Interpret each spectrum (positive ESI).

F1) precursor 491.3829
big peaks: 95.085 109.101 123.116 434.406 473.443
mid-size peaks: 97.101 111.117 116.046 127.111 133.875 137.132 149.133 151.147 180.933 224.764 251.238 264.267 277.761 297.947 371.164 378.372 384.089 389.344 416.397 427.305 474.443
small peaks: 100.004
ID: Fragments with one fitting formula: 151.147 C11H19+, 149.133 C11H17+, 137.132 C10H17+, 123.116 C9H15+, 111.117 C8H15+, 109.101 C8H13+, 97.101 C7H13+, 95.085 C7H11+. No formula scored well. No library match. It comes off at 42.7 min.

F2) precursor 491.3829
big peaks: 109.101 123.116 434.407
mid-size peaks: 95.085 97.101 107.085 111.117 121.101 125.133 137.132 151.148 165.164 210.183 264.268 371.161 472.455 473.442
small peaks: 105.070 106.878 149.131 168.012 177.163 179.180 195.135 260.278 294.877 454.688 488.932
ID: Fragments with one fitting formula: 151.148 C11H19+, 137.132 C10H17+, 123.116 C9H15+, 121.101 C9H13+, 111.117 C8H15+, 109.101 C8H13+, 97.101 C7H13+, 95.085 C7H11+. No formula scored well. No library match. It comes off at 43.9 min.

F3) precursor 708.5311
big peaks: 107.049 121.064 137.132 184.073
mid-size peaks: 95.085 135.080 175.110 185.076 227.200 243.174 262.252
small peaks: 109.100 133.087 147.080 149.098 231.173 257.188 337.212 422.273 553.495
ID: Fragments with one fitting formula: 137.132 C10H17+, 135.080 C9H11O+, 121.064 C8H9O+, 109.100 C8H13+, 107.049 C7H7O+, 95.085 C7H11+. No formula scored well. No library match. It comes off at 42.5 min.

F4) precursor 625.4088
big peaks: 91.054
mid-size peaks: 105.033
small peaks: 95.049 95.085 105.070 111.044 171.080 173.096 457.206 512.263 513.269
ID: Fragments with one fitting formula: 111.044 C6H7O2+, 91.054 C7H7+. Commonly read as 91.054 (benzyl or tropylium), though other structures fit. Formula candidates: C38H57O7+, score 0.25. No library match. It comes off at 43.2 min.

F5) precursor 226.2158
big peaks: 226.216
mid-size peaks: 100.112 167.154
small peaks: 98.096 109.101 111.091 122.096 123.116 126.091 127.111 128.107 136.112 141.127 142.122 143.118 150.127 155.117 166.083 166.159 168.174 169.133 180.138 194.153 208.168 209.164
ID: Best ion formula, uncertain: C14H28NO+. This scan alone may not settle the call. Estimated probability 0.73. It comes off at 43.4 min.

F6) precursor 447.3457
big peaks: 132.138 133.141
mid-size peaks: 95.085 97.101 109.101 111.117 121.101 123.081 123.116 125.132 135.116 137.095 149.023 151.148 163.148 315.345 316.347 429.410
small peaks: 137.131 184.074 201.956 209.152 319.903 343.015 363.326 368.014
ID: Composition C28H47O4+; not identified further. This scan alone may not settle the call. It comes off at 42.1 min.

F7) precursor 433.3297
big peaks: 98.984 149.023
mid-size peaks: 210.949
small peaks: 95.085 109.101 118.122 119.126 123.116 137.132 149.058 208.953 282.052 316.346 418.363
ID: Best ion formula, uncertain: C27H45O4+. Estimated probability 0.58. It comes off at 43.2 min.
Possible structures for C27H44O4 [M+H]+ (probability): 16% 2-O-decyl 1-O-nonyl benzene-1,2-dicarboxylate, CCCCCCCCCCOC(=O)c1ccccc1C(=O)OCCCCCCCCC; 84% other

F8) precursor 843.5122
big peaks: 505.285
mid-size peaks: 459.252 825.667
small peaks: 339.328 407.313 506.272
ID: Best ion formula, uncertain: C46H77NaO10P+. It comes off at 42.3 min.

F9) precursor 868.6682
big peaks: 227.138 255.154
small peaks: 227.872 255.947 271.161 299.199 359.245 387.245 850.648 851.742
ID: Composition C46H94NO13+; not identified further. This scan alone may not settle the call. Some main peaks are unassigned, so the spectrum may be mixed. It comes off at 42.8 min.

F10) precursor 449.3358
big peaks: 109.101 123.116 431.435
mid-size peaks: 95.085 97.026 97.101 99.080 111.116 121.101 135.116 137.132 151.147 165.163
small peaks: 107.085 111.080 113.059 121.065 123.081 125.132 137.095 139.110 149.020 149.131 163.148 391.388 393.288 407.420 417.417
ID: Fragments with one fitting formula: 151.147 C11H19+, 137.132 C10H17+, 123.116 C9H15+, 121.101 C9H13+, 111.116 C8H15+, 109.101 C8H13+, 97.101 C7H13+, 95.085 C7H11+. No formula scored well. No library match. It comes off at 42.8 min.

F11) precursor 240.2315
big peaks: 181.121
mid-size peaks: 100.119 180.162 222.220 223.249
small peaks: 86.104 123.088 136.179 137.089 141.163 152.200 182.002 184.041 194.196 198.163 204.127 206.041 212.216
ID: Best ion formula, uncertain: C15H30NO+. Some main peaks are unassigned, so the spectrum may be mixed. It comes off at 42.5 min.

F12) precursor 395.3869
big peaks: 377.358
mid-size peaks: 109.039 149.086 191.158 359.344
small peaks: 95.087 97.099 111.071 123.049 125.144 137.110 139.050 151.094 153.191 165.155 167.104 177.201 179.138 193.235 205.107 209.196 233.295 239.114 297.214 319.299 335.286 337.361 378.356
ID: Composition C26H51O2+; not identified further. This scan alone may not settle the call. Some main peaks are unassigned, so the spectrum may be mixed. It comes off at 43.6 min.

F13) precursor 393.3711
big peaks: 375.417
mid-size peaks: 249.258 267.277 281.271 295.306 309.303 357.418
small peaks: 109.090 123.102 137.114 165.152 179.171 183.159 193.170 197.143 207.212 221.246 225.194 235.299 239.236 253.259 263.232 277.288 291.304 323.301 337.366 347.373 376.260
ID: Best ion formula, uncertain: C26H49O2+. This scan alone may not settle the call. Some main peaks are unassigned, so the spectrum may be mixed. It comes off at 43.5 min.

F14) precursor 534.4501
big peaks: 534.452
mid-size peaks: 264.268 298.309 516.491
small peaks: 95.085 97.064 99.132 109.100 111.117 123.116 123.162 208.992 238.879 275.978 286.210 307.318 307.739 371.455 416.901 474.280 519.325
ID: Assigned ions: 298.309 C19H40NO+, 264.268 C18H34N+, 123.116 C9H15+. Best ion formula, uncertain: C33H60NO4+. It comes off at 43.8 min.

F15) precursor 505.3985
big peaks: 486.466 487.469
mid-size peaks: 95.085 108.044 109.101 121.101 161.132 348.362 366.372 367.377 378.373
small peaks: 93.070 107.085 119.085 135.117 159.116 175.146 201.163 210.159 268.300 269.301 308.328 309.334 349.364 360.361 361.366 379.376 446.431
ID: Fragments with one fitting formula: 161.132 C12H17+, 159.116 C12H15+, 135.117 C10H15+, 121.101 C9H13+, 119.085 C9H11+, 109.101 C8H13+, 108.044 C6H6NO+, 95.085 C7H11+. No formula scored well. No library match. It comes off at 43.3 min.

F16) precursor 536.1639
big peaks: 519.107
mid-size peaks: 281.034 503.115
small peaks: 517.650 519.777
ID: Reads as siloxane background ion. This scan alone may not settle the call. Estimated probability 0.93. It comes off at 42.6 min.

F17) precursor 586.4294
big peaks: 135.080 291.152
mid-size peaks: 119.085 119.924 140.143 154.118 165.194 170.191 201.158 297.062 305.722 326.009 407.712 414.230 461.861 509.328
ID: Fragments with one fitting formula: 140.143 C9H18N+, 135.080 C9H11O+, 119.085 C9H11+. No formula scored well. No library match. It comes off at 42.7 min.

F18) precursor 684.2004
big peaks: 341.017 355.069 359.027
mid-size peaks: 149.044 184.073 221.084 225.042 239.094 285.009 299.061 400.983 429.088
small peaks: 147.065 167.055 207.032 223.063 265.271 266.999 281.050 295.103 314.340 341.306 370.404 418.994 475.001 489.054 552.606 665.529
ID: Reads as siloxane background ion. Estimated probability 0.95. It comes off at 42.3 min.

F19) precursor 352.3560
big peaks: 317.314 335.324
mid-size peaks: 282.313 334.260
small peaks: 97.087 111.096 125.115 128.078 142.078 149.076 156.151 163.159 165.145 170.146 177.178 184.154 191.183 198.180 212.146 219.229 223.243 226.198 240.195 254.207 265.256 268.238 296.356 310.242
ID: Composition C23H46NO+; not identified further. This scan alone may not settle the call. Some main peaks are unassigned, so the spectrum may be mixed. It comes off at 42.1 min.

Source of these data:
Organism: Homo sapiens
Instrument: LTQ Orbitrap Velos
Study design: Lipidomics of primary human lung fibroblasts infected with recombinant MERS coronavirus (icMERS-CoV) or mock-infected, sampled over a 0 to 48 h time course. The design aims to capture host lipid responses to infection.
This injection: treatment: icMERS-CoV infection; time: 0 h; method: lipidomics LC-MS/MS, HSST3 column, positive mode; material: primary lung fibroblasts
Title: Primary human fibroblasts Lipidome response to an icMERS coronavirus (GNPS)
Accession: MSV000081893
